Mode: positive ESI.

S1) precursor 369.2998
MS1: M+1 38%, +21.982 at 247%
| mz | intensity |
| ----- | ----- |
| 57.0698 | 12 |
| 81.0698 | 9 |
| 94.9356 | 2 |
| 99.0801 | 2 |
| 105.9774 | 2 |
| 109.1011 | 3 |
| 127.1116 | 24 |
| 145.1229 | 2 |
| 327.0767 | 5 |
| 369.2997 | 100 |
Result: Tentative composition C22H41O4+. Observed at 4.9 min. CE 23.

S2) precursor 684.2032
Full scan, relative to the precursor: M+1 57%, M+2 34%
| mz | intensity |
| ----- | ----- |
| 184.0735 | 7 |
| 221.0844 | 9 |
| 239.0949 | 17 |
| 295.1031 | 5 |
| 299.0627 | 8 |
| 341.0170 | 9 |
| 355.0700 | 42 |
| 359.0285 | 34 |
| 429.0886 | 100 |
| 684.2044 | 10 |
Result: Likely siloxane background ion. Observed at 4.9 min. CE 23.

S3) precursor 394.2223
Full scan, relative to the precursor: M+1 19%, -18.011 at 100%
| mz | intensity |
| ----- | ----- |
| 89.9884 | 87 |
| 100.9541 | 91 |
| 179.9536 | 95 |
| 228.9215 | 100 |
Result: Tentative composition C21H32NO6+. This ion alone may not settle the call. Much of the strong signal is not assigned to this ion. Observed at 4.9 min. CE 23.

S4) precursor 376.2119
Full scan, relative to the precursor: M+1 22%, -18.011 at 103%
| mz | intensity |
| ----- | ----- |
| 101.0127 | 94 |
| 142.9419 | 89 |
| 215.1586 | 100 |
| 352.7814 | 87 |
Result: Tentative composition C21H30NO5+. A better scan would help confirm this. Observed at 4.9 min. CE 23.

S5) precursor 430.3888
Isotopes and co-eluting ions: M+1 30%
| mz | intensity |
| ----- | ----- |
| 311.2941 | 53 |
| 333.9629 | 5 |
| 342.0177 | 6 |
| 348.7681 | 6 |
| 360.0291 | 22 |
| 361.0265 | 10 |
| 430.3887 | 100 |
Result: Tentative composition C25H52NO4+. Observed at 4.9 min. CE 23.
Candidates for C25H52NO4 [M]+, with the chance of each: bis(2-hydroxyethyl)-methyl-(2-octadecanoyloxyethyl)azanium, CCCCCCCCCCCCCCCCCC(=O)OCC[N+](C)(CCO)CCO: 10%; not listed: 90%

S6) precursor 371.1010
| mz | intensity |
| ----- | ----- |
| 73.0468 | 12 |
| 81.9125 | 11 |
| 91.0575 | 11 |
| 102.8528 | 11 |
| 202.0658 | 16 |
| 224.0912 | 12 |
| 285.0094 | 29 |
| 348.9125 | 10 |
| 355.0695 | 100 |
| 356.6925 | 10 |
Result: Likely siloxane background ion. Observed at 4.9 min. CE 23.

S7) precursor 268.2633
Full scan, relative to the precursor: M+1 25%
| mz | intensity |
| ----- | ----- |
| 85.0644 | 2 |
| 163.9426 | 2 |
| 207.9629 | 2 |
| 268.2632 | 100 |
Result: Tentative composition C17H34NO+. A better scan would help confirm this. Observed at 4.9 min. CE 23.

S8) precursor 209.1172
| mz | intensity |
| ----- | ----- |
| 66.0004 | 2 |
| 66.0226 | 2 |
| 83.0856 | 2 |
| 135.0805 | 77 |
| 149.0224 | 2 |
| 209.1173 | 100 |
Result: Ion C12H17O3+, likely [M+H]+ of C12H16O3; structure open. Observed at 4.9 min. CE 23.

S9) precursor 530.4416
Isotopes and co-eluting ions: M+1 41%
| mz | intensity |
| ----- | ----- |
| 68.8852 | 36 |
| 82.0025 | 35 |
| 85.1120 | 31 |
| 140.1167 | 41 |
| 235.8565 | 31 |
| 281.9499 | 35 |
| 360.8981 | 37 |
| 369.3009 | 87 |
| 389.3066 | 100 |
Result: Tentative composition C30H60NO6+. A better scan would help confirm this. Much of the strong signal is not assigned to this ion. Observed at 5.0 min. CE 23.

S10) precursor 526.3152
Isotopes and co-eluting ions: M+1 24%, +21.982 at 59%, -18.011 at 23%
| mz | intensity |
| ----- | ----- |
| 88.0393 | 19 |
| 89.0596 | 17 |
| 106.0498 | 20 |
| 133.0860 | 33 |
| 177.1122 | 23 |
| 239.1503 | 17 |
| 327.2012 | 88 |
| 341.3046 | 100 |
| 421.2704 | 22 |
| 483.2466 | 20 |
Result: Likely the lipid LPS 18:0 (C24H48NO9P, [M+H]+). Observed at 5.0 min. CE 23.

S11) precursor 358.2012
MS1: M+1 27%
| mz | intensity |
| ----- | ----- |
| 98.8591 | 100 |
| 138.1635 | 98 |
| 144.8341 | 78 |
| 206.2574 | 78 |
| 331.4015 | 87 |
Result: Tentative composition C21H28NO4+. Observed at 5.0 min. CE 23.

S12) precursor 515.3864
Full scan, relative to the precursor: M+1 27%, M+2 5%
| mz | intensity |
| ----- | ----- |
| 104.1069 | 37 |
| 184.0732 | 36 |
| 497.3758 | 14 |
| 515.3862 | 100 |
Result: Precursor loses H2O to 497.3758. Observed at 5.0 min. CE 23.

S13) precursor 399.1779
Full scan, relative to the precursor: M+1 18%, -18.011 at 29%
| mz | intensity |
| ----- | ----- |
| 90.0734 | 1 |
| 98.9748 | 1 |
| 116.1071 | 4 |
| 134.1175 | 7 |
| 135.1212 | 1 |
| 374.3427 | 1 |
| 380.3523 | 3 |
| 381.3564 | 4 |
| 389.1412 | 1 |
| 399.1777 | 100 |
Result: No annotation. Observed at 5.0 min. CE 23.

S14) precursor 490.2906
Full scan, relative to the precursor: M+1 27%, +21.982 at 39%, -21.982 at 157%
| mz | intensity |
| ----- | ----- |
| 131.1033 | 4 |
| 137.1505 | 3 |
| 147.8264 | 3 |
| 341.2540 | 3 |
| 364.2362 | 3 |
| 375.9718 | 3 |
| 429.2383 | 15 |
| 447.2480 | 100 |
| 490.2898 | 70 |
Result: Assigned ions: 447.2480 C20H41NaO7P+, 429.2383 C20H39NaO6P+. A weak lead: LPE 17:0, C22H46NO7P, [M+Na]+. Observed at 5.0 min. CE 23.

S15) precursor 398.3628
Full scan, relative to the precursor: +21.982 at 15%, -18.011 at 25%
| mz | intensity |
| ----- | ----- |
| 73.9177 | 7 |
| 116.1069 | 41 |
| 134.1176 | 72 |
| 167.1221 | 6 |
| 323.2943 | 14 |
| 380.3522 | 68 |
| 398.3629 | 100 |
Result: Precursor loses H2O to 380.3522. A weak lead: FA 18:1 amide of diisopropanolamine, C24H47NO3, [M+H]+. Observed at 5.0 min. CE 23.

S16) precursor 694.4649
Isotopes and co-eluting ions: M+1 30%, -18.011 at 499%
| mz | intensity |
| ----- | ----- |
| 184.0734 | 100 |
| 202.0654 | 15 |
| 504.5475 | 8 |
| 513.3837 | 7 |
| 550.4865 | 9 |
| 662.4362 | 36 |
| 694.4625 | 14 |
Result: Tentative composition C35H69NO10P+. Observed at 5.0 min. CE 23.

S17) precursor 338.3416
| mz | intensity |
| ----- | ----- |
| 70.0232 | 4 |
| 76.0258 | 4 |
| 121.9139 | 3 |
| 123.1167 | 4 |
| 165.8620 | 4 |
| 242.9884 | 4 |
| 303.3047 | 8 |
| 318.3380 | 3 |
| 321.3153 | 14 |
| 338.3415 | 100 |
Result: Precursor loses NH3 to 321.3153, H2O + NH3 to 303.3047. Tentative composition C22H44NO+. Observed at 5.0 min. CE 23.

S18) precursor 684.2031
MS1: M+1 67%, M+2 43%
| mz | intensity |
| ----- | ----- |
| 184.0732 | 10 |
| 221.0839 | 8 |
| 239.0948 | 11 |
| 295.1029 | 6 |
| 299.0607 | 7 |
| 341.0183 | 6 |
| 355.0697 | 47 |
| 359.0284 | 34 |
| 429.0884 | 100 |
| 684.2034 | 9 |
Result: Likely siloxane background ion. Observed at 5.1 min. CE 23.

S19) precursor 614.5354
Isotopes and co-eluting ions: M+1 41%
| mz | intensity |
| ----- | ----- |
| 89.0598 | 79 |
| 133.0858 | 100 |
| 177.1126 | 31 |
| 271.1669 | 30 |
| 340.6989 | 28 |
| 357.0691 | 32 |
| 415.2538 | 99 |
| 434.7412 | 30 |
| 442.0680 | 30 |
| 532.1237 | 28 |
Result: Ion formula C36H72NO6+; adduct and structure open. A better scan would help confirm this. Much of the strong signal is not assigned to this ion. Observed at 5.1 min. CE 23.

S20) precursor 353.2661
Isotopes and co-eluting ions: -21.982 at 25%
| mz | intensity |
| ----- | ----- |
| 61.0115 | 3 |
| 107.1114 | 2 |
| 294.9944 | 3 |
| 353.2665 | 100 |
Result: Tentative composition C19H38NaO4+. This ion alone may not settle the call. Observed at 5.1 min. CE 23.

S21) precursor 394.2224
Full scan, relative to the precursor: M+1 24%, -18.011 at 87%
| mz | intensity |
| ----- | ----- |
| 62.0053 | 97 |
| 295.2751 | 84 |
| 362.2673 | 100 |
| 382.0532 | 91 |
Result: Tentative composition C21H32NO6+. This ion alone may not settle the call. Much of the strong signal is not assigned to this ion. Observed at 5.1 min. CE 23.

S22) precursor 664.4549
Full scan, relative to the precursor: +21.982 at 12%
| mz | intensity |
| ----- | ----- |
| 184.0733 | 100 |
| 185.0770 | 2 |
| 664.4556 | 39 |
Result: Ion C34H67NO9P+, likely [M+H]+ of C34H66NO9P; structure open. Class: Glycerophospholipids. Observed at 5.1 min. CE 23.

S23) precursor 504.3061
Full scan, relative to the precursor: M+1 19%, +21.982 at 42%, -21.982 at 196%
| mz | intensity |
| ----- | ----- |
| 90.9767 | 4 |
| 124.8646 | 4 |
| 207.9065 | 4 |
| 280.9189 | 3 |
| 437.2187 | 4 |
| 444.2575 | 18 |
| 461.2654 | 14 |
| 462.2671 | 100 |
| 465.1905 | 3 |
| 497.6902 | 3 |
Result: Ion formula C23H48NNaO7P+; adduct and structure open. A better scan would help confirm this. Observed at 5.1 min. CE 23.

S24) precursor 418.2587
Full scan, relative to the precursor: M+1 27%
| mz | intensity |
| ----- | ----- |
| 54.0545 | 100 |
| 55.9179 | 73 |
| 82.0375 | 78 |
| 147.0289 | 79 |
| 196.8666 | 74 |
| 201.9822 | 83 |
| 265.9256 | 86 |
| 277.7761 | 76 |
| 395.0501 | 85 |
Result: Tentative composition C24H36NO5+. This ion alone may not settle the call. Much of the strong signal is not assigned to this ion. Observed at 5.1 min. CE 23.

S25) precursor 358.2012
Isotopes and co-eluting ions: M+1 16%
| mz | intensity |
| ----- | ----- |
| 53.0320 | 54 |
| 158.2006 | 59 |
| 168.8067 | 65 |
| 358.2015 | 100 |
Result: Ion formula C21H28NO4+; adduct and structure open. A better scan would help confirm this. Observed at 5.2 min. CE 23.

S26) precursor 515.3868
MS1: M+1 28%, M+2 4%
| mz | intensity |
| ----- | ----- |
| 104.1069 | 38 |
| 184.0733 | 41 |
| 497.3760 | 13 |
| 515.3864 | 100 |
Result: Precursor loses H2O to 497.3760. Observed at 5.2 min. CE 23.

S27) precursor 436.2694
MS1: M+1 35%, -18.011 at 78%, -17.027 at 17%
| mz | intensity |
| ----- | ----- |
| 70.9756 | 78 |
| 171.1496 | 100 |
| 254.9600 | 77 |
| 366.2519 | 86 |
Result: Tentative composition C24H38NO6+. A better scan would help confirm this. Much of the strong signal is not assigned to this ion. Observed at 5.2 min. CE 23.

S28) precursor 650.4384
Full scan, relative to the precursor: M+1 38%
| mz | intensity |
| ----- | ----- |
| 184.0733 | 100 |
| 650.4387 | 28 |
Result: Likely the lipid PC 25:1;O (C33H64NO9P, [M+H]+). Observed at 5.2 min. CE 23.

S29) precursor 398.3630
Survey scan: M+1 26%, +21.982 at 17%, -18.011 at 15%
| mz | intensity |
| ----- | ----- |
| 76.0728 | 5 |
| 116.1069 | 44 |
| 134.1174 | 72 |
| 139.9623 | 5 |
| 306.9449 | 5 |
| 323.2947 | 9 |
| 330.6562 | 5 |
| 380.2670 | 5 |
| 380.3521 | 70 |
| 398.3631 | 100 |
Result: Precursor loses H2O to 380.3521. A weak lead: FA 18:1 amide of diisopropanolamine, C24H47NO3, [M+H]+. Observed at 5.2 min. CE 23.

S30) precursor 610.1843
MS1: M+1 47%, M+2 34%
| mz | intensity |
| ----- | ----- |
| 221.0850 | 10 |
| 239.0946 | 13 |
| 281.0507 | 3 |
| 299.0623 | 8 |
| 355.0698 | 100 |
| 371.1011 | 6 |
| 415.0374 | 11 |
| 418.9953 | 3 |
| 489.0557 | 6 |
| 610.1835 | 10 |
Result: Likely siloxane background ion. Observed at 5.2 min. CE 23.

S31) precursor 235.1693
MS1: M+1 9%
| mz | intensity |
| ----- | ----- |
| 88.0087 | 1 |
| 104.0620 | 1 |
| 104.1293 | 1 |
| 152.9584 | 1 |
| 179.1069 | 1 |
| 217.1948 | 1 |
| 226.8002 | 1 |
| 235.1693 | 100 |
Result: Precursor loses C4H8 to 179.1069. Ion formula C15H23O2+; adduct and structure open. A better scan would help confirm this. Observed at 5.2 min. CE 23.

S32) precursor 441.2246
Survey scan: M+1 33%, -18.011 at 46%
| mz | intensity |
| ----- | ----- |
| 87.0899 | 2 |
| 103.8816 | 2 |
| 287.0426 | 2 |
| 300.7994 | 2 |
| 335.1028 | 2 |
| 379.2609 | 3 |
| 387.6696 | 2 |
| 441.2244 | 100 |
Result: Tentative composition C24H34NaO6+. This ion alone may not settle the call. Observed at 5.2 min. CE 23.

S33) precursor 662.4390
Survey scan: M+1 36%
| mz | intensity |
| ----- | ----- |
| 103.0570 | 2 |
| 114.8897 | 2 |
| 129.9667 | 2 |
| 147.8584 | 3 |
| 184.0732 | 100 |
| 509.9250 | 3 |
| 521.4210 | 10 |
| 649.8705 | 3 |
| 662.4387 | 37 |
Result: Fragment formulas: 521.4210 C32H57O5+, 184.0732 C5H15NO4P+. Tentative composition C34H65NO9P+. Observed at 5.3 min. CE 23.

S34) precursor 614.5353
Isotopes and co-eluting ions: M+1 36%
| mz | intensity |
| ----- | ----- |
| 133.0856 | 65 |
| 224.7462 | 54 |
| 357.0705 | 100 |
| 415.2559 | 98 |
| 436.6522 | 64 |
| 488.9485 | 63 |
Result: Ion formula C36H72NO6+; adduct and structure open. A better scan would help confirm this. Much of the strong signal is not assigned to this ion. Observed at 5.3 min. CE 23.

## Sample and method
Organism: Homo sapiens
Acquired on: Thermo Orbitrap Exploris 240
Study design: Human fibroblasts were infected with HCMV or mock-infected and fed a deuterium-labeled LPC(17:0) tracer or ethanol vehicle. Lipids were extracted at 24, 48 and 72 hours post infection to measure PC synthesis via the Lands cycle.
Strain: HFF-hTERT fibroblasts
Material: cultured fibroblast cells
Treatment: HCMV infection (TB40/E-GFP)
Time: 24 hours post infection
Project: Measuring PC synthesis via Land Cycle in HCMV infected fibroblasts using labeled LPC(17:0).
